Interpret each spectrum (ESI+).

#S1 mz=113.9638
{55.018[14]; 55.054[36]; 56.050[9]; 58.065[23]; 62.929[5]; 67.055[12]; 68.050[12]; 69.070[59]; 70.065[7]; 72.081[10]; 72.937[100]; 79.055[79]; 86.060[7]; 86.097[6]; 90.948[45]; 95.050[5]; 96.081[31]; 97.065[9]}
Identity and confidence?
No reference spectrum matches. No confident formula. Elutes at 507 s.

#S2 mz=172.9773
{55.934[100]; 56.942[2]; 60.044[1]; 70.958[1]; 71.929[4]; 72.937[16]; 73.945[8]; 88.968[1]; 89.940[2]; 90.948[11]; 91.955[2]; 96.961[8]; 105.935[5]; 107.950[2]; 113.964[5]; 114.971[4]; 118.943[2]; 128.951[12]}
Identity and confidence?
Likely inorganic or metal-containing ion. (p = 0.80). Elutes at 517 s.

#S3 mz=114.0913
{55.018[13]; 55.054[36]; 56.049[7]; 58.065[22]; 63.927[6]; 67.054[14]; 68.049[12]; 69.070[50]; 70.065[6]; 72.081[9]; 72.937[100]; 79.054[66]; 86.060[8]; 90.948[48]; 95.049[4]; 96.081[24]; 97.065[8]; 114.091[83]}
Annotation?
C6H12NO+; most likely C6H11NO as [M+H]+. No structure assigned. (p = 0.79). Elutes at 508 s.
Peak assignments: 55.018 C3H3O+ (loss of C3H9N); 55.054 C4H7+ (loss of C2H5NO); 56.049 C3H6N+ (loss of C3H6O); 58.065 C3H8N+ (loss of C3H4O); 67.054 C5H7+ (loss of CH5NO); 68.049 C4H6N+ (loss of C2H6O); 69.070 C5H9+ (loss of CH3NO); 70.065 C4H8N+ (loss of C2H4O); 72.081 C4H10N+ (loss of C2H2O); 79.054 C6H7+ (loss of H2O + NH3); 86.060 C4H8NO+ (loss of C2H4); 96.081 C6H10N+ (loss of H2O); 97.065 C6H9O+ (loss of NH3); 114.091 C6H12NO+ precursor
Candidates, with the chance of each: Caprolactam, OC1=NCCCCC1 as [M+H]+ 0.12; Aminocaproic acid, NCCCCCC(=O)O as [M+H-H2O]+ 0.04; Leucine, CC(C)CC(N)C(=O)O as [M+H-H2O]+ 0.04; 3-iminohexan-2-one, CCCC(=N)C(C)=O as [M+H]+ 0.03; not listed 0.77

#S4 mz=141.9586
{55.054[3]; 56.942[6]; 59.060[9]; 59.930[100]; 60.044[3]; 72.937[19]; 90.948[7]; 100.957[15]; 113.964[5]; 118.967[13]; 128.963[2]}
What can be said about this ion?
Likely inorganic or metal-containing ion. (p = 0.80). Elutes at 508 s.

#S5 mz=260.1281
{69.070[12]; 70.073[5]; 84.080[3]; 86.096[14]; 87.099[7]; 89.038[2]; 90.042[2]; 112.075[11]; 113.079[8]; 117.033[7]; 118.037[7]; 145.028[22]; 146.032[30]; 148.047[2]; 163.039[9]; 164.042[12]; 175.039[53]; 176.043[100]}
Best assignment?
Composition C15H18NO3+; not identified further. Some main peaks are unassigned, so the spectrum may be mixed. Elutes at 513 s.

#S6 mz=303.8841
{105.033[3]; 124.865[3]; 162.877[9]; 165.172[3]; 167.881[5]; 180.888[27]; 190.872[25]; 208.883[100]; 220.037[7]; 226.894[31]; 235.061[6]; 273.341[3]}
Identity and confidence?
Likely inorganic or metal-containing ion. (p = 0.80). Elutes at 516 s.

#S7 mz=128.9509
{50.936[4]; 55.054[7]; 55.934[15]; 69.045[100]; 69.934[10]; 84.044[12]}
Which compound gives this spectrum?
Likely inorganic or metal-containing ion. A better scan would help confirm this. (p = 0.65). Elutes at 516 s.

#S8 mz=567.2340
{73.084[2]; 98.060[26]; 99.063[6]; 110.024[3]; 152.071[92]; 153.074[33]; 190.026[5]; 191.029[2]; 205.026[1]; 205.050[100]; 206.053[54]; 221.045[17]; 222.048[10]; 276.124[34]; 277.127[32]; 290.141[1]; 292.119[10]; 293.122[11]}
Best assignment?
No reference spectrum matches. Formula candidates: C30H35N2O9+ (score 0.20, explains 85%). By mass alone: 152.071 C8H10NO2+, 98.060 C5H8NO+. Elutes at 511 s.

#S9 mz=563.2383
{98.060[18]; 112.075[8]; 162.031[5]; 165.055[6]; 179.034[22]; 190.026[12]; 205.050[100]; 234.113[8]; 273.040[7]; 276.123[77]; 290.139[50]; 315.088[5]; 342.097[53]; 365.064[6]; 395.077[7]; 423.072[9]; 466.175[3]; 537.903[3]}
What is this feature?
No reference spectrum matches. No confident formula. By mass alone: 112.075 C6H10NO+, 98.060 C5H8NO+. Elutes at 513 s.

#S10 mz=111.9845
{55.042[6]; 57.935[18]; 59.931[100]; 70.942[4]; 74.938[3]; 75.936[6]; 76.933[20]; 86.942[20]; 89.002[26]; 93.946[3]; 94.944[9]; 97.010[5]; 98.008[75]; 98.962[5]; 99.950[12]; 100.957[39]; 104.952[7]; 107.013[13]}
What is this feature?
Likely inorganic or metal-containing ion. (p = 0.80). Elutes at 510 s.

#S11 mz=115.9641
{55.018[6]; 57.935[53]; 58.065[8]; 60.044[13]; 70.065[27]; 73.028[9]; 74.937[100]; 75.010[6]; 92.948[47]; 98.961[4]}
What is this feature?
Reads as nickel adduct ion (NiC2H4NO+). (p = 0.86). Elutes at 511 s.

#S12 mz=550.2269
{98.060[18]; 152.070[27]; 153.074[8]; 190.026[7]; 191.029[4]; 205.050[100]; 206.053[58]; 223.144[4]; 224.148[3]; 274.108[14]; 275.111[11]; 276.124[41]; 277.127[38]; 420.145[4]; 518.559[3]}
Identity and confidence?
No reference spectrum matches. No confident formula. By mass alone: 152.070 C8H10NO2+, 98.060 C5H8NO+. Elutes at 509 s.

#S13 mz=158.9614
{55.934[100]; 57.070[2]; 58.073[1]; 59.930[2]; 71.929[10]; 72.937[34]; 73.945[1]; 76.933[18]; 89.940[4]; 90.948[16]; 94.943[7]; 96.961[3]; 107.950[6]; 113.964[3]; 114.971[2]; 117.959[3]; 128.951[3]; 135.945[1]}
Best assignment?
Likely inorganic or metal-containing ion. (p = 0.80). Elutes at 511 s.

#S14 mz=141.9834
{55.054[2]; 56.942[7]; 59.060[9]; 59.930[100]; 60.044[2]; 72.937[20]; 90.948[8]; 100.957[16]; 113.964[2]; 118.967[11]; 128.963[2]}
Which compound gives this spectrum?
Likely inorganic or metal-containing ion. (p = 0.80). Elutes at 518 s.

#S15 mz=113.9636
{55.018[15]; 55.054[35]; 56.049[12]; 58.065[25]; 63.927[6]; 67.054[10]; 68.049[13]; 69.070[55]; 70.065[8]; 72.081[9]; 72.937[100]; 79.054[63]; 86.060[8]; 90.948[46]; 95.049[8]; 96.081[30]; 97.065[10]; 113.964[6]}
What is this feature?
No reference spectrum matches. No confident formula. Elutes at 510 s.

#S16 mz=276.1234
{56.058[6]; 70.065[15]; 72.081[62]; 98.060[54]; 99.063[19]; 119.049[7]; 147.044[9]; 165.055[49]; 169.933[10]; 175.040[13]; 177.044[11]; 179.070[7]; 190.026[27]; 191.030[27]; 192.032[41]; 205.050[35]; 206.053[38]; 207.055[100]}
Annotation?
Composition C15H18NO4+; not identified further. Possibly formed in the source. Elutes at 516 s.

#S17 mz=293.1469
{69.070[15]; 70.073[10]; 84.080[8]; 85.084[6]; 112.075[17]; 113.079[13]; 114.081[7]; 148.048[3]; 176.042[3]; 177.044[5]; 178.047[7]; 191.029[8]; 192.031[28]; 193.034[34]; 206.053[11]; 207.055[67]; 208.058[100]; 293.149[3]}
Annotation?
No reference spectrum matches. No confident formula. By mass alone: 112.075 C6H10NO+, 84.080 C5H10N+, 69.070 C5H9+. Elutes at 513 s.

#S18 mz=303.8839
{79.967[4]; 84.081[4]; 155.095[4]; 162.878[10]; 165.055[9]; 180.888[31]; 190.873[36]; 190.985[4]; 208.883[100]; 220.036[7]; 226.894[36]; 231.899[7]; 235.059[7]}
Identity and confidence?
Likely inorganic or metal-containing ion. (p = 0.80). Elutes at 510 s.

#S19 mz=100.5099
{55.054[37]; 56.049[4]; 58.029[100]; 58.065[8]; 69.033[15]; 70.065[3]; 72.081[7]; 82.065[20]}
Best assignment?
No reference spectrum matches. No confident formula. Elutes at 511 s.

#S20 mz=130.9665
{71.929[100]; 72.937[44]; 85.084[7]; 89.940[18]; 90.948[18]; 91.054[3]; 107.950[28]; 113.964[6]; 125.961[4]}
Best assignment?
Likely inorganic or metal-containing ion. (p = 0.80). Elutes at 511 s.

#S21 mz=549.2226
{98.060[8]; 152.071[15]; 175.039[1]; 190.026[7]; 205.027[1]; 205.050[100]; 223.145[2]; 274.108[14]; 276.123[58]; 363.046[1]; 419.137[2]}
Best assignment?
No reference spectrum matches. Formula candidates: C30H33N2O8+ (score 0.08, explains 94%). By mass alone: 152.071 C8H10NO2+, 98.060 C5H8NO+. Elutes at 509 s.

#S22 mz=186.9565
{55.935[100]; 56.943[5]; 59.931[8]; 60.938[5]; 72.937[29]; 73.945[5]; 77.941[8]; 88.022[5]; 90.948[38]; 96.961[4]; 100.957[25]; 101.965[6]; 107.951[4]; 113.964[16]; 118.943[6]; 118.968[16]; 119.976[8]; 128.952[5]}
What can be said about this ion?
Likely inorganic or metal-containing ion. (p = 0.80). Elutes at 506 s.

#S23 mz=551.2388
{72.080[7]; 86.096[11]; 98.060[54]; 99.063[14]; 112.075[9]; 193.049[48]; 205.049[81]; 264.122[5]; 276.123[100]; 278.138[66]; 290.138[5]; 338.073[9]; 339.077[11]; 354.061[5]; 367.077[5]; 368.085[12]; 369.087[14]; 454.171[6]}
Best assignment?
Ion formula probably C30H35N2O8+. (p = 0.57). Elutes at 508 s.
Peak assignments: 72.080 C4H10N+; 86.096 C5H12N+; 98.060 C5H8NO+; 112.075 C6H10NO+; 193.049 C10H9O4+; 205.049 C11H9O4+; 264.122 C14H18NO4+; 276.123 C15H18NO4+; 278.138 C15H20NO4+; 290.138 C16H20NO4+; 354.061 C18H12NO7+

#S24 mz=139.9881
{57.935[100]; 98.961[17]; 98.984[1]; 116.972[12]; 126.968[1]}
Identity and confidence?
Likely inorganic or metal-containing ion. (p = 0.80). Elutes at 506 s.

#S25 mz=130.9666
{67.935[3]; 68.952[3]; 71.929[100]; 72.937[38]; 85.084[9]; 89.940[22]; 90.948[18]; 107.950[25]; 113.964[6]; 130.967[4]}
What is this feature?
Likely inorganic or metal-containing ion. (p = 0.80). Elutes at 518 s.

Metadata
Source: Piper
Instrument: Orbitrap ID-X
Preparation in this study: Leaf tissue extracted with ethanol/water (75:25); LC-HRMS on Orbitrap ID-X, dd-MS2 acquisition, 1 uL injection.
Run details: method: LC-HRMS Orbitrap ID-X, dd-MS2, 1 uL injection; extract: ethanol/water 75:25; material: leaf
Data set: Piper Plants LC-HRMS Screening
Accession: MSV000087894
